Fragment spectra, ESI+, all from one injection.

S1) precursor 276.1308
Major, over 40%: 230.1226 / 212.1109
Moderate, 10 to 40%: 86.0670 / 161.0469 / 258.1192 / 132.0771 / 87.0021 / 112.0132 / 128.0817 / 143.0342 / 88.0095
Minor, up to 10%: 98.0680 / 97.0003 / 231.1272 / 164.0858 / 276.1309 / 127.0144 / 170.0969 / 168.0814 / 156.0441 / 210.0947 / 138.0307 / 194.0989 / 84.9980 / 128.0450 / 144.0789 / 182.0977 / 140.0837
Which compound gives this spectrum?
Losses from the precursor: H2O to 258.1192. Low-mass fragments fit 128.0817 C5H10N3O+. Retention time: 25 s.

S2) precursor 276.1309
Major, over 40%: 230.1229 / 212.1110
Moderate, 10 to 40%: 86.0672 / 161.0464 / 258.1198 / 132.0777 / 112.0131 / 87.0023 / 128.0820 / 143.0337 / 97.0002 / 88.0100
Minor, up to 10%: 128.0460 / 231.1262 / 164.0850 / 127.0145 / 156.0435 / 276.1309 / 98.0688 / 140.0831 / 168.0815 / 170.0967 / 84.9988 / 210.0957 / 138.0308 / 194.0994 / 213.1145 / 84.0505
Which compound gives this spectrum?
Losses from the precursor: H2O to 258.1198. Retention time: 26 s.

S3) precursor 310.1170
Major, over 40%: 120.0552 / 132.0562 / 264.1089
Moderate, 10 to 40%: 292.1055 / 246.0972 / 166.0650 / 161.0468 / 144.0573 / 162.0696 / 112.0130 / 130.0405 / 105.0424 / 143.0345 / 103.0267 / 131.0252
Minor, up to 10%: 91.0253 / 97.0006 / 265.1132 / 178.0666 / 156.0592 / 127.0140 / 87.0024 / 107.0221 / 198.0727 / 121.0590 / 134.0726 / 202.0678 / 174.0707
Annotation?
Losses from the precursor: H2O to 292.1055. Low-mass fragments fit 120.0552 C6H6N3+. Candidate ion formulas, none certain: C12H16N5O5+, score 0.11. Retention time: 31 s.

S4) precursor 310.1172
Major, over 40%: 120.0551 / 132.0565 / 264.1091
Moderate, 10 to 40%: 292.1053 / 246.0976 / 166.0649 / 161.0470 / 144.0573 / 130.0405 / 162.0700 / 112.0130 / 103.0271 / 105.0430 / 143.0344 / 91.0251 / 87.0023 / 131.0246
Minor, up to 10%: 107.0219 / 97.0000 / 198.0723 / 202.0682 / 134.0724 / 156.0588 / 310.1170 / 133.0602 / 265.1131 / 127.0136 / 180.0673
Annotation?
Losses from the precursor: H2O to 292.1053. Low-mass fragments fit 120.0551 C6H6N3+. Retention time: 32 s.

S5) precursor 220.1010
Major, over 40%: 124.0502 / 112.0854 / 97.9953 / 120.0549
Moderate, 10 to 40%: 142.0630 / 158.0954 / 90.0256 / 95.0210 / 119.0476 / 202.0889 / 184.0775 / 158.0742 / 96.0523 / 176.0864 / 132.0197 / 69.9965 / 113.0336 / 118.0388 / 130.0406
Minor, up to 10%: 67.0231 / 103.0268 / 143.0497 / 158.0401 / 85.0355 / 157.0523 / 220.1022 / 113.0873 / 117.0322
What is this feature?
Losses from the precursor: H2O to 202.0889. Retention time: 41 s.

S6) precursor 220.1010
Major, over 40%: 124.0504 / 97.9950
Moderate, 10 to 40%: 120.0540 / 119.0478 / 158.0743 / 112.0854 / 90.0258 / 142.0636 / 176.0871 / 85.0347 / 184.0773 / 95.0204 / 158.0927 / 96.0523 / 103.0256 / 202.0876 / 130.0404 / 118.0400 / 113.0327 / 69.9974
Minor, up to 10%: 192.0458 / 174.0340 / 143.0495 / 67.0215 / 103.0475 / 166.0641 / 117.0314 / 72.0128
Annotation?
Unassigned. Retention time: 42 s.

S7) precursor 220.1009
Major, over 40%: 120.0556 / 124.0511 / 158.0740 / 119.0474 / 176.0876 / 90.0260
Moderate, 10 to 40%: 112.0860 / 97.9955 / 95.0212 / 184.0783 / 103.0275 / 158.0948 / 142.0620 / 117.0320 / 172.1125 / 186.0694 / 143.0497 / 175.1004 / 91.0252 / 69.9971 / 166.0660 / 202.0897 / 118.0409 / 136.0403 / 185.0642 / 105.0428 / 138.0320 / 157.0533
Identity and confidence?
Losses from the precursor: H2O to 202.0897, H2O + NH3 to 185.0642, 2 H2O to 184.0783. Low-mass fragments fit 166.0660 C12H8N+. Retention time: 44 s.

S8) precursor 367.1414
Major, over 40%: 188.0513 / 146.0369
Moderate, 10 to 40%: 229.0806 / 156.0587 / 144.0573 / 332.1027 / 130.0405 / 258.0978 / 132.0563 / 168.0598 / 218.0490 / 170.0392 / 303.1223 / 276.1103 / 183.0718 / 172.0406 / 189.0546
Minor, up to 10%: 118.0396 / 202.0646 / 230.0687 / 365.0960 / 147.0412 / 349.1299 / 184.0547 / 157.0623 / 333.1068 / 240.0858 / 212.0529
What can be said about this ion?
Losses from the precursor: H2O + NH3 to 332.1027. Low-mass fragments fit 118.0396 C6H4N3+. Retention time: 45 s.

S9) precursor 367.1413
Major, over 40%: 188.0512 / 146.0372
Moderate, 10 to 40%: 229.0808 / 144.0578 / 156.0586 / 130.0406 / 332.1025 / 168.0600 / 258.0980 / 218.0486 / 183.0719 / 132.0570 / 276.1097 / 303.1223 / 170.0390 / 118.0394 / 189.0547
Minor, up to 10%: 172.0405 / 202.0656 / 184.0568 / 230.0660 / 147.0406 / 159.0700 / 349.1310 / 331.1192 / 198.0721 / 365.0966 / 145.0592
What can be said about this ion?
Losses from the precursor: H2O + NH3 to 332.1025. Low-mass fragments fit 118.0394 C6H4N3+. Retention time: 47 s.

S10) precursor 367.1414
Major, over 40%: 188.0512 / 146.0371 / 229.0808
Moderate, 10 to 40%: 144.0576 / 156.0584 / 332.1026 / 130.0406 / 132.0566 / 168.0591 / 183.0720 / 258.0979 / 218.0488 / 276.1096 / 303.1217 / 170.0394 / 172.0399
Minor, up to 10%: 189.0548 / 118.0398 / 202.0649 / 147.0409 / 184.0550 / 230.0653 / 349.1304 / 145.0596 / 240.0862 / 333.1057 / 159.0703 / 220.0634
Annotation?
Losses from the precursor: H2O + NH3 to 332.1026. Low-mass fragments fit 118.0398 C6H4N3+. Retention time: 48 s.

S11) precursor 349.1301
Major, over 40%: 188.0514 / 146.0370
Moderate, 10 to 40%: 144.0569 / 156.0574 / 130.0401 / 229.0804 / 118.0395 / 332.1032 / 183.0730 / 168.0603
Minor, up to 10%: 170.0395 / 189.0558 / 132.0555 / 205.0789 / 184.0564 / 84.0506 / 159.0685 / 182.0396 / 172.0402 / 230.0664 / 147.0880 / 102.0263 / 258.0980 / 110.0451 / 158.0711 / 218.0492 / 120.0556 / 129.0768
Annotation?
Losses from the precursor: NH3 to 332.1032. Low-mass fragments fit 158.0711 C9H8N3+, 132.0555 C7H6N3+, 118.0395 C6H4N3+. Retention time: 56 s.

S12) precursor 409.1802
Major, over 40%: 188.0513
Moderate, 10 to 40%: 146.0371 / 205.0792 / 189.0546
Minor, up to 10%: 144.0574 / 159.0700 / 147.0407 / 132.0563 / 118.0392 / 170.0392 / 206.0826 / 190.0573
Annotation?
No confident match or formula. Retention time: 57 s.

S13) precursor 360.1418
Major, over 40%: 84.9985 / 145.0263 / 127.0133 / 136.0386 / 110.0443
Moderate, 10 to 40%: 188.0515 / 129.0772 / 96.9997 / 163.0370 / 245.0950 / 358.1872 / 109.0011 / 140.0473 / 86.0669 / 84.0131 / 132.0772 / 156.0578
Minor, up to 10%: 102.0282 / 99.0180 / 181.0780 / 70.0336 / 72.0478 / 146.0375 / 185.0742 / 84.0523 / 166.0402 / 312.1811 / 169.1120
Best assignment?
Low-mass fragments fit 99.0180 C3H3N2O2+. Retention time: 63 s.

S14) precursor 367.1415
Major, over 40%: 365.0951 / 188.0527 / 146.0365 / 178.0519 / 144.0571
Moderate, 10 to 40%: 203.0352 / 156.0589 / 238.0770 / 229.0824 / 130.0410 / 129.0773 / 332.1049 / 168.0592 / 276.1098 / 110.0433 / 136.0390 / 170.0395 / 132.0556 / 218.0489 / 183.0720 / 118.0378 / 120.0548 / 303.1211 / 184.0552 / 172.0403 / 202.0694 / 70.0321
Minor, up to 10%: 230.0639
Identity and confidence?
Losses from the precursor: H2O + NH3 to 332.1049. Low-mass fragments fit 120.0548 C6H6N3+. Retention time: 64 s.

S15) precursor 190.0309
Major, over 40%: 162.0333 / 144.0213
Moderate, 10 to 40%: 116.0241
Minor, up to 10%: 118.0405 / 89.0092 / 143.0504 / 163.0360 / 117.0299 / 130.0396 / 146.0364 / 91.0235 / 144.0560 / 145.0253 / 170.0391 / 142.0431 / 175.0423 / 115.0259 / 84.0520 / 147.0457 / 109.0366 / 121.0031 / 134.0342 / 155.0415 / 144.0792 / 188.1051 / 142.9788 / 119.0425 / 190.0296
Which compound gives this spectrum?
Likely calcium adduct ion: CaC6H13NOCl+. Retention time: 74 s.

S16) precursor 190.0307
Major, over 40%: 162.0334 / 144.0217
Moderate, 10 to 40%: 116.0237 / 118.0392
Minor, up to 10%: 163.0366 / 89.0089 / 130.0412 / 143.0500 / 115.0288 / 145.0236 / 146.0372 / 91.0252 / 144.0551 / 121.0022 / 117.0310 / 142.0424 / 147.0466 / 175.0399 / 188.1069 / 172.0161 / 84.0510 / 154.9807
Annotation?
Likely calcium adduct ion: CaC6H13NOCl+. Retention time: 75 s.

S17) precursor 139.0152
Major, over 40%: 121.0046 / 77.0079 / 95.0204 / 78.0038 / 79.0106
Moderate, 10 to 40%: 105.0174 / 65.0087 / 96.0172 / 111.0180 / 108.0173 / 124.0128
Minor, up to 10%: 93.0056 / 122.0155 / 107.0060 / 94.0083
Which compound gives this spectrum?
Losses from the precursor: H2O to 121.0046. Retention time: 76 s.

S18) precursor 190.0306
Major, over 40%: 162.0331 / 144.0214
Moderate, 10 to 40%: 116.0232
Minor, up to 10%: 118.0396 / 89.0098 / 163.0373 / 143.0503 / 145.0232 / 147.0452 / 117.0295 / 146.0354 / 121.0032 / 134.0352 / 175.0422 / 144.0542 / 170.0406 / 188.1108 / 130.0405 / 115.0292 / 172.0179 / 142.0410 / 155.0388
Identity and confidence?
Likely calcium adduct ion: CaC6H13NOCl+. Retention time: 77 s.

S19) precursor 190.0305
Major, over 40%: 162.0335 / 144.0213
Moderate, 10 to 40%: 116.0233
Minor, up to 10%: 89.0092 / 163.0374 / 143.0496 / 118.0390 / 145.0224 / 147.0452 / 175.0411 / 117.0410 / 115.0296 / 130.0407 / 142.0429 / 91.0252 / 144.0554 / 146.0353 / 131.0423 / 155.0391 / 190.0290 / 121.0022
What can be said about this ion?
Likely calcium adduct ion: CaC6H13NOCl+. Retention time: 78 s.

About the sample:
Study organism: Several mushrooms species
Acquired on: impact HD
Setting: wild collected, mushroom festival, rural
Extract: methanol
Material: mushroom fruiting body tissue
Dataset: Mount Pisgah Mushrooms 2019 Samples
Keywords: Mushrooms, Mount Pisgah
